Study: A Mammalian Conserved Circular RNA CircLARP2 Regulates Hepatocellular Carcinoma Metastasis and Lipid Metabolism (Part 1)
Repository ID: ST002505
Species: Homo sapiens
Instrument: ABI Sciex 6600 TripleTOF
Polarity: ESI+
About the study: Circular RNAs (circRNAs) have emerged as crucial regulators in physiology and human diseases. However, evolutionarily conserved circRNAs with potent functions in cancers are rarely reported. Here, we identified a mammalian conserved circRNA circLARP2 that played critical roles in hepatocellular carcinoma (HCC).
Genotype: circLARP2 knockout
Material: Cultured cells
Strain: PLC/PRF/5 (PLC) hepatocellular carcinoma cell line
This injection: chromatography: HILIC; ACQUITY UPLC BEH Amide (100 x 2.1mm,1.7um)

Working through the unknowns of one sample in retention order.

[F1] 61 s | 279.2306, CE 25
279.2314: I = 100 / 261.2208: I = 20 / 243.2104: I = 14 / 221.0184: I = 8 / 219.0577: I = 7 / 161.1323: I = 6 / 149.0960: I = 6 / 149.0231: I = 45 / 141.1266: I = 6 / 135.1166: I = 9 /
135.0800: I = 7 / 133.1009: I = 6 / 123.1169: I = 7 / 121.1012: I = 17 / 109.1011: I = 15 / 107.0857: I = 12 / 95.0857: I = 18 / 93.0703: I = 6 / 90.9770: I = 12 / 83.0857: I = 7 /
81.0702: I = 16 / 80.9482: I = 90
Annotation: Ion formula C18H31O2+; adduct and structure open.

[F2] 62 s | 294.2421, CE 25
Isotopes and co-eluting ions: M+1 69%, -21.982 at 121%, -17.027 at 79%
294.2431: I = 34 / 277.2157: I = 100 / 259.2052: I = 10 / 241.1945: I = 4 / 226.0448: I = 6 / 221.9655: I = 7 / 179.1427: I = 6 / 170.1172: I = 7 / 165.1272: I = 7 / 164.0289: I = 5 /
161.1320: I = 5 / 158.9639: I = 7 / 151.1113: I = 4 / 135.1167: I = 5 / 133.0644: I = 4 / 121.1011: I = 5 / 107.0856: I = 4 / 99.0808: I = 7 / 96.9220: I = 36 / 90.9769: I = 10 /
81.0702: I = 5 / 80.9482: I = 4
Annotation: Losses from the precursor: NH3 to 277.2157. Fragments with one fitting formula: 170.1172 C9H16NO2+, 165.1272 C11H17O+, 99.0808 C6H11O+.

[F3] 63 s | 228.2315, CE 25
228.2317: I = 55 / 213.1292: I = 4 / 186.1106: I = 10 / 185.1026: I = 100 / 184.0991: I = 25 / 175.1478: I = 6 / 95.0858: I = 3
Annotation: Ion formula C14H30NO+; adduct and structure open. This scan alone may not settle the call. Much of the strong signal is not assigned to this ion. The spectrum may be mixed.

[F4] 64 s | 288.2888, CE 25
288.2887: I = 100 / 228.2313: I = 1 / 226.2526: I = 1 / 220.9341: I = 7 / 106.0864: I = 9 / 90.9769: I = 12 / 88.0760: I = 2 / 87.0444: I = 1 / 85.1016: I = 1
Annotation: Tentative composition C17H38NO2+.

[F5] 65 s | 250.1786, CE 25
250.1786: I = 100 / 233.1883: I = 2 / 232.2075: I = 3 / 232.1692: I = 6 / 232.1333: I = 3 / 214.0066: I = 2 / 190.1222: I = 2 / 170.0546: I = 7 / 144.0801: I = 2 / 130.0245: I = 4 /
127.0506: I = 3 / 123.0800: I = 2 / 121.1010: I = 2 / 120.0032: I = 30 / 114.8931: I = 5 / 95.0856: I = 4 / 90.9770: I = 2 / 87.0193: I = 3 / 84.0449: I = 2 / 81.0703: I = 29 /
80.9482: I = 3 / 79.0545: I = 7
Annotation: Losses from the precursor: H2O to 232.1692. Fragments with one fitting formula: 123.0800 C8H11O+, 121.1010 C9H13+, 95.0856 C7H11+, 84.0449 C4H6NO+, 81.0703 C6H9+, 79.0545 C6H7+.

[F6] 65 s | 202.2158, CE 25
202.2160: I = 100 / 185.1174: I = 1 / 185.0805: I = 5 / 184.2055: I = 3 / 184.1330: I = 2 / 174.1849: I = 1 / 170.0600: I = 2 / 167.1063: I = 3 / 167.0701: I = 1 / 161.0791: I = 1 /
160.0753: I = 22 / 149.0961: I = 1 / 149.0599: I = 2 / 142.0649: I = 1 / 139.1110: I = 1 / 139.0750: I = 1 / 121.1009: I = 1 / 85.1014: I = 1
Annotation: Losses from the precursor: H2O to 184.2055.

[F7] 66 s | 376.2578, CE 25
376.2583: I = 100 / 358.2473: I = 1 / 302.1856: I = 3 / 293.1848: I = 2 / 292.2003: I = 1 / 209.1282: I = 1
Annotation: Likely CC(C)(C)C(=O)Nc1cc(NC(=O)C(C)(C)C)cc(NC(=O)C(C)(C)C)c1 (C21H33N3O3, [M+H]+).

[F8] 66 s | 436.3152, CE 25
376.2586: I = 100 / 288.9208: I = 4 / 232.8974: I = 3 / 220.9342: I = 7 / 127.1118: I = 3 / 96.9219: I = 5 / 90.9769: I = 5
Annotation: Tentative composition C24H42N3O4+. This scan alone may not settle the call. (p = 0.73).
Peak formulas, by exact mass: 376.2586 = C21H34N3O3+ (loss of C3H8O)

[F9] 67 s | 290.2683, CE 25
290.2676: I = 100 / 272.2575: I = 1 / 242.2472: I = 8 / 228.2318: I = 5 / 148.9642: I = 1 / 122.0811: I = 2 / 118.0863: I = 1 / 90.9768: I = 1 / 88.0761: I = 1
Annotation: Ion C16H36NO3+, likely [M+H]+ of C16H35NO3; structure open. This scan alone may not settle the call. (p = 0.75).
Peak formulas, by exact mass: 290.2676 = C16H36NO3+ precursor | 242.2472 = C15H32NO+ (loss of CH4O2) | 228.2318 = C14H30NO+ (loss of C2H6O2) | 122.0811 = C4H12NO3+ (loss of C12H24) | 118.0863 = C5H12NO2+ (loss of C11H24O) | 88.0761 = C4H10NO+

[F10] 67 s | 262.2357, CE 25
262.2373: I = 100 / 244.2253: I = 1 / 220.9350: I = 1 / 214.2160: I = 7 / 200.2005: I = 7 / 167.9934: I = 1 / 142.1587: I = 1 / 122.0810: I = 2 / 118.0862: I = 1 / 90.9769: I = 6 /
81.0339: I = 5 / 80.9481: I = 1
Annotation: Losses from the precursor: H2O to 244.2253. Fragments with one fitting formula: 142.1587 C9H20N+, 122.0810 C4H12NO3+, 118.0862 C5H12NO2+.

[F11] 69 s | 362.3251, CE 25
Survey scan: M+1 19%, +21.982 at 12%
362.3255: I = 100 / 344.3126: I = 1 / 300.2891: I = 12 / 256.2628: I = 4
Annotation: Ion C20H44NO4+, likely [M+H]+ of C20H43NO4; structure open. Likely class: Organonitrogen compounds. (p = 0.87).
Peak formulas, by exact mass: 362.3255 = C20H44NO4+ precursor | 300.2891 = C18H38NO2+ (loss of C2H6O2) | 256.2628 = C16H34NO+ (loss of C4H10O3)
Ranked candidates for C20H43NO4 [M+H]+: 36% CCCCCCCCCCCCN(CCOCCO)CCOCCO | 64% none of these

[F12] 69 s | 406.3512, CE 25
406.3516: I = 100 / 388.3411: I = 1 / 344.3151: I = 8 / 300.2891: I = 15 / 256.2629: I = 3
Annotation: Tentatively CCCCCCCCCCCCN(CCOCCO)CCOCCOCCO or a related isomer (C22H47NO5, [M+H]+). (p = 0.67).
Peak formulas, by exact mass: 406.3516 = C22H48NO5+ precursor | 388.3411 = C22H46NO4+ (loss of H2O) | 344.3151 = C20H42NO3+ (loss of C2H6O2) | 300.2891 = C18H38NO2+ (loss of C4H10O3) | 256.2629 = C16H34NO+ (loss of C6H14O4)
Ranked candidates for C22H47NO5 [M+H]+: 67% CCCCCCCCCCCCN(CCOCCO)CCOCCOCCO | 33% none of these

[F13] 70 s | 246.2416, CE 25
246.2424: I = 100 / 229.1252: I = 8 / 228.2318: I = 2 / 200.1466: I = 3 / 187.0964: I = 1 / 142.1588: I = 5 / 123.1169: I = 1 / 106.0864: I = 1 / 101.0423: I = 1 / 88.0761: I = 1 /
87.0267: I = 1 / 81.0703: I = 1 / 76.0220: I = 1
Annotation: Ion formula C14H32NO2+; adduct and structure open. This scan alone may not settle the call.

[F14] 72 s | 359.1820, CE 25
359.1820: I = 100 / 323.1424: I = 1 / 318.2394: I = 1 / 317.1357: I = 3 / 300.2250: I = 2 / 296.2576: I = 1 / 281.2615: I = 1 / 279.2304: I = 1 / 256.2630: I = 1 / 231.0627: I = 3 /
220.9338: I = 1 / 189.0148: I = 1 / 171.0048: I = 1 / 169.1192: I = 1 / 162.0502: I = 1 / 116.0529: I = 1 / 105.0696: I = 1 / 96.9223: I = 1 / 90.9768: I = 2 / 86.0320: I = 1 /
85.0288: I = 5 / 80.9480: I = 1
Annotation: Ion formula C19H28NaO5+; adduct and structure open. This scan alone may not settle the call.

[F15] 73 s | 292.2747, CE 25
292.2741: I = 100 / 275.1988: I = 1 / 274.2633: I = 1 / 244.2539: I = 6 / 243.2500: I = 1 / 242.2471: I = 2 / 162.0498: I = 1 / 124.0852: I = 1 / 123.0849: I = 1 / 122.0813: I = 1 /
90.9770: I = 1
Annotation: Tentative composition C16H36NO3+. The selected precursor is its M+2 isotope peak.
